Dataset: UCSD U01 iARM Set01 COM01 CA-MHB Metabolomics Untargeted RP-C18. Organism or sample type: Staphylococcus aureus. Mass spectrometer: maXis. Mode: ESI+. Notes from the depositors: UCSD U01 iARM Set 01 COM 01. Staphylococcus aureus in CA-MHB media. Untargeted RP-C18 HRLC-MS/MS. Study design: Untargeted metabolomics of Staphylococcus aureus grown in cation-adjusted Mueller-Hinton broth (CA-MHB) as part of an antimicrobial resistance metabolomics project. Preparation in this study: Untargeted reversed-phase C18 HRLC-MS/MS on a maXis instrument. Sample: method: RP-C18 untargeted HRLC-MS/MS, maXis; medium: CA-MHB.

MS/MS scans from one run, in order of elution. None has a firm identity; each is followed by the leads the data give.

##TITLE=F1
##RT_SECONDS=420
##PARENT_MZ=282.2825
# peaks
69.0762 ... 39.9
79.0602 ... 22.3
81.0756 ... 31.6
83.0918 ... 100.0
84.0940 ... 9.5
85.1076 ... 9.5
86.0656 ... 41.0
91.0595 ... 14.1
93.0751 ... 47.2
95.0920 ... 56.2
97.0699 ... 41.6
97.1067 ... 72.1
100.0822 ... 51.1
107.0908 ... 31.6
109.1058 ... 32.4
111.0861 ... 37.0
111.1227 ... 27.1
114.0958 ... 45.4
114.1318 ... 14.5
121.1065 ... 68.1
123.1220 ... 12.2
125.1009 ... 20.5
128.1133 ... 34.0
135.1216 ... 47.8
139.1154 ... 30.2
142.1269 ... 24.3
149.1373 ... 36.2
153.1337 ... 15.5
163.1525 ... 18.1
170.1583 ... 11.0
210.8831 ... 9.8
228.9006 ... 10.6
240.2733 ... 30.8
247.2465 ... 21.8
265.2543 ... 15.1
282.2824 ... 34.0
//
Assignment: Tentative composition C18H36NO+. A better scan would help confirm this. Some main peaks are unassigned, so the spectrum may be mixed.

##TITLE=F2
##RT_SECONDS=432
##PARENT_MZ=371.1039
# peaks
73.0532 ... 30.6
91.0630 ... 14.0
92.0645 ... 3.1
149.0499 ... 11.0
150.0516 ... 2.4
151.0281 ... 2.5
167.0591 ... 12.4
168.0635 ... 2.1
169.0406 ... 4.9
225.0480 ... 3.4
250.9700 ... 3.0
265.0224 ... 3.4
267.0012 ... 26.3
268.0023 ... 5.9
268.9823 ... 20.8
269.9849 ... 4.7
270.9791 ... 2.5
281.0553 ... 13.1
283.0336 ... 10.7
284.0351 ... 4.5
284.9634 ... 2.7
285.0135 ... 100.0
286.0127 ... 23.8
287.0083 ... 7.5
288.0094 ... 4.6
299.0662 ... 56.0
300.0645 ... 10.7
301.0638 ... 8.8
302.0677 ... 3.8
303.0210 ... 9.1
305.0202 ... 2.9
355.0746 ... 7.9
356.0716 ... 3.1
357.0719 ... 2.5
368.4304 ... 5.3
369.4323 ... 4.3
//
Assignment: Likely siloxane background ion. (p = 0.95)

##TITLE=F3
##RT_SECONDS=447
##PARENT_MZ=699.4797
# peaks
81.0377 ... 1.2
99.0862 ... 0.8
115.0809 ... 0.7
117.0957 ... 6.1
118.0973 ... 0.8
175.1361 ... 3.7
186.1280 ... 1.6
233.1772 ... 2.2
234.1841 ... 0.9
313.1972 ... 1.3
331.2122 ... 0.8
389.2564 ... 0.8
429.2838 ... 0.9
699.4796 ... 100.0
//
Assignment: Likely siloxane background ion. A better scan would help confirm this. (p = 0.93)

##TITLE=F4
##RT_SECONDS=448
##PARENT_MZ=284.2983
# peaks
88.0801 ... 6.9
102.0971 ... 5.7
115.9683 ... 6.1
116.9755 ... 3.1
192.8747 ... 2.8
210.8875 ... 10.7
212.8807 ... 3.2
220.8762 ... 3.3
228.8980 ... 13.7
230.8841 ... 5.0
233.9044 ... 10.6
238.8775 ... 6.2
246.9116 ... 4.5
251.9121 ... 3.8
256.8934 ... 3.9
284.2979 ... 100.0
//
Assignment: Likely inorganic or metal-containing ion. (p = 0.80)

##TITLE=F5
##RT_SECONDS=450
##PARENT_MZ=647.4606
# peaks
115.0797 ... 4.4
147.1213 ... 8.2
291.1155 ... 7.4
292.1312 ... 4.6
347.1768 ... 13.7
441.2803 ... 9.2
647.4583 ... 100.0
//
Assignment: Ion formula C42H64O3P+; adduct and structure open. A better scan would help confirm this.

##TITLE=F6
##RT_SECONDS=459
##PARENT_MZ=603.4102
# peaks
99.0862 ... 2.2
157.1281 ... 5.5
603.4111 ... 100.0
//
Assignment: Tentative composition C30H60NaO10+.

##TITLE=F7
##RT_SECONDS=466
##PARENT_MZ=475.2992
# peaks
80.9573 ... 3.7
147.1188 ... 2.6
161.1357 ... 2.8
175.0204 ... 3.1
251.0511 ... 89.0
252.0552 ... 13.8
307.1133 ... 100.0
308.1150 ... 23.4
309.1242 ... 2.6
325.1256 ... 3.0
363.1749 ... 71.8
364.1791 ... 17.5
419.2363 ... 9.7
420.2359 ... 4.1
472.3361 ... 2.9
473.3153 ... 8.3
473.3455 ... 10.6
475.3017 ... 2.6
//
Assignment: Likely formula C28H43O4P ([M+H]+, ion C28H44O4P+).

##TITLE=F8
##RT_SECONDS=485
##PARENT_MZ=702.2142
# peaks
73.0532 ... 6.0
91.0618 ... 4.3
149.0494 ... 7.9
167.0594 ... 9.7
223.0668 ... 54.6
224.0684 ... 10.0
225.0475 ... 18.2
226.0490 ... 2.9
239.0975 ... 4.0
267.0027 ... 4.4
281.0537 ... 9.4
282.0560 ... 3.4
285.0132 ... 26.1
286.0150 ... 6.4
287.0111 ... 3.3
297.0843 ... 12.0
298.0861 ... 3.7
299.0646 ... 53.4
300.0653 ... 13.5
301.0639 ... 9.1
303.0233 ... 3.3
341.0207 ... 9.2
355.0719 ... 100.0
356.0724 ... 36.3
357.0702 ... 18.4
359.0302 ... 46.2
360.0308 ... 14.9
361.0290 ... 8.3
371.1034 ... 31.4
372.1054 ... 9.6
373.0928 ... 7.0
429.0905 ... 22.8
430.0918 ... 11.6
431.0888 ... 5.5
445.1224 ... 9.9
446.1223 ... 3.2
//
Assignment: Likely siloxane background ion. (p = 0.95)

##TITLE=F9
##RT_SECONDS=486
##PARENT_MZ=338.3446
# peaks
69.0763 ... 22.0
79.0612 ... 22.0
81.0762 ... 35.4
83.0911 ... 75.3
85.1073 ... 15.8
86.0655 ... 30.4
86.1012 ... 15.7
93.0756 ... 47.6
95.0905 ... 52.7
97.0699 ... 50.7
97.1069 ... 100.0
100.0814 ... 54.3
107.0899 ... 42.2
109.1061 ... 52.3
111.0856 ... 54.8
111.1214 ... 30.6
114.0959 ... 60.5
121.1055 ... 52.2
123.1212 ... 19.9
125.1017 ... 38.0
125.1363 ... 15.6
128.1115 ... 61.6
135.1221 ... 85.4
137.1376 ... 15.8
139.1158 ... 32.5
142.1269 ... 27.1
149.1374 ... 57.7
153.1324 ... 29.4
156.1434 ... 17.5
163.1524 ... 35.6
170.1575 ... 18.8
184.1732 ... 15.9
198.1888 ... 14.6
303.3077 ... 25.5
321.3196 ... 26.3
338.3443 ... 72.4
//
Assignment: Tentative composition C22H44NO+. Some main peaks are unassigned, so the spectrum may be mixed.

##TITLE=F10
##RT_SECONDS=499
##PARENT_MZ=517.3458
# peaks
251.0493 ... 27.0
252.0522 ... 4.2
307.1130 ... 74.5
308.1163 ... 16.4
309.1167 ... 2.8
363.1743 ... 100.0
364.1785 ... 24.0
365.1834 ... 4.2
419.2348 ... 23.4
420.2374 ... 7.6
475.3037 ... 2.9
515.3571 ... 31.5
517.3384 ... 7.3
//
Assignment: Likely formula C31H49O4P ([M+H]+, ion C31H50O4P+).

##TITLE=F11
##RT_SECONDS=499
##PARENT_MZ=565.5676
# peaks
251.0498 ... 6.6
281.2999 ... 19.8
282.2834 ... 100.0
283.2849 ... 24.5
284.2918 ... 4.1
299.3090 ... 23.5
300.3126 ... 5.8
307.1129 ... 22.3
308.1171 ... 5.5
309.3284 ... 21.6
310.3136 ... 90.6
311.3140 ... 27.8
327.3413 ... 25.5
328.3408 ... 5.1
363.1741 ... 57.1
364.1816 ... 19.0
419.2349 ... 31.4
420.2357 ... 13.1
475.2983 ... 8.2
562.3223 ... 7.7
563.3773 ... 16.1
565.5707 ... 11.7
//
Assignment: Tentative composition C36H73N2O2+. A better scan would help confirm this. Some main peaks are unassigned, so the spectrum may be mixed.

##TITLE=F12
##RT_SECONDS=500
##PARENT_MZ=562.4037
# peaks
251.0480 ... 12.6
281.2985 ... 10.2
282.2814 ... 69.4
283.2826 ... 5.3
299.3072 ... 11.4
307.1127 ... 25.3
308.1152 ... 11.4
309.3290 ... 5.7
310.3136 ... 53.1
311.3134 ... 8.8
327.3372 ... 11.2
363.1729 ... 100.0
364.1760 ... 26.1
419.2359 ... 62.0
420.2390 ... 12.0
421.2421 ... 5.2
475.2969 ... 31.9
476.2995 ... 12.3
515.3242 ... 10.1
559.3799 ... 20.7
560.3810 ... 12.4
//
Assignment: Tentative composition C33H57NO4P+. (p = 0.70).
Assigned peaks: 282.2814: C18H36NO+; 363.1729: C20H28O4P+; 419.2359: C24H36O4P+; 475.2969: C28H44O4P+

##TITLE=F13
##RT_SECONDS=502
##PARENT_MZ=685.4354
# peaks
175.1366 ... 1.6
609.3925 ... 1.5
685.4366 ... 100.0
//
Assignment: Tentative composition C42H63NaO4P+. This ion alone may not settle the call.

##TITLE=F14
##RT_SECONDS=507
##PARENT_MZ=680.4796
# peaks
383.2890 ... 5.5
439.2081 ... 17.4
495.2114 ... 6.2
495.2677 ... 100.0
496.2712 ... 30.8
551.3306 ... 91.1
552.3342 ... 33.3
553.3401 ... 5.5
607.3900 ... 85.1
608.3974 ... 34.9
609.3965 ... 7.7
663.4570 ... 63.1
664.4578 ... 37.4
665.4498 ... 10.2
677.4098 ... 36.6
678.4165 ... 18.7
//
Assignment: [M+NH4]+ of C42H63O4P, probably Tris(2,4-di-tert-butylphenyl)phosphate, CC(C)(C)c1ccc(OP(=O)(Oc2ccc(C(C)(C)C)cc2C(C)(C)C)Oc2ccc(C(C)(C)C)cc2C(C)(C)C)c(C(C)(C)C)c1. (p = 0.74).
Assigned peaks: 495.2677: C30H40O4P+; 551.3306: C34H48O4P+; 607.3900: C38H56O4P+; 663.4570: C42H64O4P+
Ranked candidates for C42H63O4P [M+NH4]+: Tris(2,4-di-tert-butylphenyl)phosphate, CC(C)(C)c1ccc(OP(=O)(Oc2ccc(C(C)(C)C)cc2C(C)(C)C)Oc2ccc(C(C)(C)C)cc2C(C)(C)C)c(C(C)(C)C)c1: 0.74; not listed: 0.26

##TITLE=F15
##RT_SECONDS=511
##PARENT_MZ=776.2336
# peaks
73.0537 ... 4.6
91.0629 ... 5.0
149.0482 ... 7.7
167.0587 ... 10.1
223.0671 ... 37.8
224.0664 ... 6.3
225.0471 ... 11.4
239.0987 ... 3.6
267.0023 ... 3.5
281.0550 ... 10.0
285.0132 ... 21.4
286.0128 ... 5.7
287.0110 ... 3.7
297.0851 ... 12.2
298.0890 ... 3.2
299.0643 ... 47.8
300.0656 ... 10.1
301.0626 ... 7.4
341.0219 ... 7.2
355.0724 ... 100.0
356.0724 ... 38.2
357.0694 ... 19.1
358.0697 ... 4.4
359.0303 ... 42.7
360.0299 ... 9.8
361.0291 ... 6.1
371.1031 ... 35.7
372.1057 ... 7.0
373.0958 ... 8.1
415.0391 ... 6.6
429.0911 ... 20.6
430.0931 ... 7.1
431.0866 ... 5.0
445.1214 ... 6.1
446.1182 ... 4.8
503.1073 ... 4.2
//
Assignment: Likely siloxane background ion. (p = 0.95)

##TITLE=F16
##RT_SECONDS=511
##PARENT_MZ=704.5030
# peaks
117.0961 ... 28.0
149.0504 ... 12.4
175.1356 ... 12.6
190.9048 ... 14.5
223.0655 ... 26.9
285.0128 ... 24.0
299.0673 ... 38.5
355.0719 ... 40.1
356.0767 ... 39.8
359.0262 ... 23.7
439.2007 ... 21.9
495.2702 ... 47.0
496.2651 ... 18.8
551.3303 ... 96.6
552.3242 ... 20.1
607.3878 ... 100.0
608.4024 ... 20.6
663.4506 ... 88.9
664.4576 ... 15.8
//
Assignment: Likely siloxane background ion. A better scan would help confirm this. (p = 0.64)
